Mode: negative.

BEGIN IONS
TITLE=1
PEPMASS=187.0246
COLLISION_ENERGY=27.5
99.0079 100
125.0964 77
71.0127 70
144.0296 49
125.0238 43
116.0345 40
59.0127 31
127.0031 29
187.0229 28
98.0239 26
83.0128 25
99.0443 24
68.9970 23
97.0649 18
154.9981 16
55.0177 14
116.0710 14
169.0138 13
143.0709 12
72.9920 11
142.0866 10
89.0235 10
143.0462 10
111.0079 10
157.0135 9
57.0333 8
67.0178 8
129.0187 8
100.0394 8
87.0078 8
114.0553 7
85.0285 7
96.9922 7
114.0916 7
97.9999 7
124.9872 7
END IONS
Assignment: Losses from the precursor: H2O to 169.0138, CH4O to 154.9981, C2H4O2 to 127.0031.

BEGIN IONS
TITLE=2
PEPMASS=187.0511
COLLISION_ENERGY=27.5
160.0399 100 C9H6NO2- loss of HCN
187.0509 96 C10H7N2O2- precursor
118.0291 27 C7H4NO- loss of C3H3NO
147.0321 26 C8H5NO2-•
132.0448 21 C8H6NO- loss of C2HNO
125.0965 20
172.0277 12
117.0452 12 C7H5N2- loss of C3H2O2
144.0322 11
161.0438 9
146.0240 8
159.0557 7
59.0127 7
65.9972 6
71.0442 4
71.0128 3
104.0498 3
169.0406 3
133.0288 3
144.0440 3
145.0395 3
97.0651 3
161.0235 3
64.0179 3
125.0239 2
123.0444 2
END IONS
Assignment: Tentative composition C10H7N2O2-.
Candidates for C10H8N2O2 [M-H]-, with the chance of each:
  2-[(3R)-2,4-dihydroxy-3H-indol-3-yl]acetonitrile, N#CCC1C(O)=Nc2cccc(O)c21 0.07
  3-cyanomethyl-3-hydroxyoxindole, N#CCC1(O)C(=O)Nc2ccccc21 0.04
  something else 0.89

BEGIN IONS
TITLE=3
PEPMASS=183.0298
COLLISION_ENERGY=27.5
183.0296 100 C8H7O5- precursor
168.0060 17 C7H4O5-•
140.0109 12 C6H4O4-•
111.0079 8
139.0030 8
136.9873 5
124.0160 4 C6H4O3-•
127.0031 4 C5H3O4- loss of C3H4O
123.0084 2
169.0097 2
83.0129 2
72.9920 1
59.0126 1
110.0000 1
65.0021 1
67.0178 1
154.9983 1
68.9972 1
151.0027 1
157.0514 1
124.9874 1
152.9822 1
112.0396 1
141.0145 1
69.0335 1
71.0128 1
87.0080 1
93.0341 1
99.0075 1
112.0102 1
124.0395 1
139.0397 1
END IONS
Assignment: Tentative composition C8H7O5-. The call may need more than this one scan.

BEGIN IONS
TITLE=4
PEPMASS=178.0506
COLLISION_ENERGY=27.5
136.0398 100 C7H6NO2- loss of C2H2O
137.0238 43 C7H5O3- loss of C2H3N
178.0506 24 C9H8NO3- precursor
93.0336 11
109.0286 9
137.0422 6
160.0400 6 C9H6NO2- loss of H2O
87.0077 5
59.0126 5
161.0450 3
71.0128 3
138.0269 2
135.0447 2
END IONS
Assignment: Ion C9H8NO3-, likely [M-H]- of C9H9NO3; structure open.
Candidates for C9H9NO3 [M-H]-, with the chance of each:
  N-Acetyl-2-hydroxybenzamide, CC(=O)NC(=O)c1ccccc1O 0.33
  something else 0.67

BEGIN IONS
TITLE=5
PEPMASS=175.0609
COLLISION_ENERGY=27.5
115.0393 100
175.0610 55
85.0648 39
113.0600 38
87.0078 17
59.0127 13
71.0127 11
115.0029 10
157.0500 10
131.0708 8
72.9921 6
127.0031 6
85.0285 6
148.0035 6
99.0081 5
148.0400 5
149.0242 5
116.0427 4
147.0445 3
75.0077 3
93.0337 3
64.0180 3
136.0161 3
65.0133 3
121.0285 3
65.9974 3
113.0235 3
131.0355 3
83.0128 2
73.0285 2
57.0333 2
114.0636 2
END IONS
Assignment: Tentative composition C7H11O5-. The call may need more than this one scan.

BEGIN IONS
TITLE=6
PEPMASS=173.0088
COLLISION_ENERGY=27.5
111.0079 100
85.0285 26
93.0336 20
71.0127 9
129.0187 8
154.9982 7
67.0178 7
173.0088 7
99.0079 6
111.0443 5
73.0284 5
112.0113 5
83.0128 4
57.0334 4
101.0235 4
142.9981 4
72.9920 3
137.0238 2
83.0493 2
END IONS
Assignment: The ion is C6H5O6-.

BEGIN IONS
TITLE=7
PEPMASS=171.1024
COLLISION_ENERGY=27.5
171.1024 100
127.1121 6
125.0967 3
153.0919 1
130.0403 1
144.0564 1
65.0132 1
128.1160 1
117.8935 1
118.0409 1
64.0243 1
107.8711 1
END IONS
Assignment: Losses from the precursor: H2O to 153.0919, CO2 to 127.1121, CH2O2 to 125.0967.

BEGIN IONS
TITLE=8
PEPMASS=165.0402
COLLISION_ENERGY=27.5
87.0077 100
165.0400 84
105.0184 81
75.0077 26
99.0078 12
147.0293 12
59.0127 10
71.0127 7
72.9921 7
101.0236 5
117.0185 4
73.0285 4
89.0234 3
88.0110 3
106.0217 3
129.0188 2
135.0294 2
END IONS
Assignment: Tentative composition C5H9O6-. The call may need more than this one scan.

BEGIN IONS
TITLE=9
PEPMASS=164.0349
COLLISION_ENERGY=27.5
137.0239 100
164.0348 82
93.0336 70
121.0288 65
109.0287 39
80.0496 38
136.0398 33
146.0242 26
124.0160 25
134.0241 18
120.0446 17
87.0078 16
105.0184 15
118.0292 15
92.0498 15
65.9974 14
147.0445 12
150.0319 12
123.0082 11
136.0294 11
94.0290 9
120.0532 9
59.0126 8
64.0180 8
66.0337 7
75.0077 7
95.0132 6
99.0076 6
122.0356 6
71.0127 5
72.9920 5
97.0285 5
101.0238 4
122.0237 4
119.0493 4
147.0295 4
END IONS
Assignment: Losses from the precursor: H2O to 146.0242, HCN to 137.0239, CO to 136.0398, HNCO to 121.0288.

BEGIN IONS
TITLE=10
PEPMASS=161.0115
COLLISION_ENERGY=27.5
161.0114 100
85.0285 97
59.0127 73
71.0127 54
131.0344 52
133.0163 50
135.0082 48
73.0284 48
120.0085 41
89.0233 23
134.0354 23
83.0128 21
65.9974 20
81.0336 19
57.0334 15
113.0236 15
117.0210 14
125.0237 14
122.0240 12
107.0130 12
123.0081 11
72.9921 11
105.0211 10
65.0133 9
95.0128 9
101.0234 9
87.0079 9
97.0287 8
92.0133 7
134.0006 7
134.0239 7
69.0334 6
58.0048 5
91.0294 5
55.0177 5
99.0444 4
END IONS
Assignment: Losses from the precursor: CO to 133.0163, CO2 to 117.0210.

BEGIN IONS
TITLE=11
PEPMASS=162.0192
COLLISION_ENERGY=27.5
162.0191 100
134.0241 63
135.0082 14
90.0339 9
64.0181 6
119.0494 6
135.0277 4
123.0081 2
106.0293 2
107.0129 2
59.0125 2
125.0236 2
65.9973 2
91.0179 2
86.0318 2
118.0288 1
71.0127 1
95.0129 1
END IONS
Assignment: Losses from the precursor: HCN to 135.0082, CO to 134.0241.

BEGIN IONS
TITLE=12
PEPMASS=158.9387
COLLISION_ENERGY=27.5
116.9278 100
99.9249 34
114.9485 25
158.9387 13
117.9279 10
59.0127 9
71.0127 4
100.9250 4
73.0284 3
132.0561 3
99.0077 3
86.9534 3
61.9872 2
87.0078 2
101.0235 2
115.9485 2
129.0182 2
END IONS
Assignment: Likely inorganic or metal-containing ion.

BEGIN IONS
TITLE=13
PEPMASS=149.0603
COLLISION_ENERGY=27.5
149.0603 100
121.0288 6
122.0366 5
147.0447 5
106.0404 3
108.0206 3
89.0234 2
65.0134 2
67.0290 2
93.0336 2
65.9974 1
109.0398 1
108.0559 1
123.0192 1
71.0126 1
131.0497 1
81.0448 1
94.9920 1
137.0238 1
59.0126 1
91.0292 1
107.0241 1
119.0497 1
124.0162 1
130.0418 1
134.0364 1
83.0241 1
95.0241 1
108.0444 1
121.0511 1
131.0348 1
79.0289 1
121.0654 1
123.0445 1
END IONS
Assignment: Losses from the precursor: H2O to 131.0497, C2H4 to 121.0288, CH2O to 119.0497, C6H6 to 71.0126. Low-mass fragments fit 122.0366 C5H4N3O-, 108.0206 C4H2N3O-.

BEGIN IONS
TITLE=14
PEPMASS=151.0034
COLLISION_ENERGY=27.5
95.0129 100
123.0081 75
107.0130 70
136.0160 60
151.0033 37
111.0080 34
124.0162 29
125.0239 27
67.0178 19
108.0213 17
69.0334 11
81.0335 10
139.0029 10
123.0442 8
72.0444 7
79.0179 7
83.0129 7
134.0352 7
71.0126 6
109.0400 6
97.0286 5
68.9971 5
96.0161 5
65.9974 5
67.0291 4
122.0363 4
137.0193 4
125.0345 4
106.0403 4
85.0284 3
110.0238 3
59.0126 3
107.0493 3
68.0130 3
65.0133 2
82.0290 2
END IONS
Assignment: Tentative composition C7H3O4-. The call may need more than this one scan.

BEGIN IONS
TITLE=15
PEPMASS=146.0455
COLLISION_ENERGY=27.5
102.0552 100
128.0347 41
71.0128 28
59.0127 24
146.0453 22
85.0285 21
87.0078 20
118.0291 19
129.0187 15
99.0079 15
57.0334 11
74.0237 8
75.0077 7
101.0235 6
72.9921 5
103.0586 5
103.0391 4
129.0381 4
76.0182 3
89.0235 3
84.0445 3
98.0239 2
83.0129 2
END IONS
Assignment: Losses from the precursor: NH3 to 129.0187, H2O to 128.0347, CO2 to 102.0552, C2H5NO2 to 71.0128.

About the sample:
Source given for the study: Macadamia ternifolia
Instrument: Q Exactive
Title: Reference metabolome of Macadamia ternifolia, several tissues, redundant spectra removed
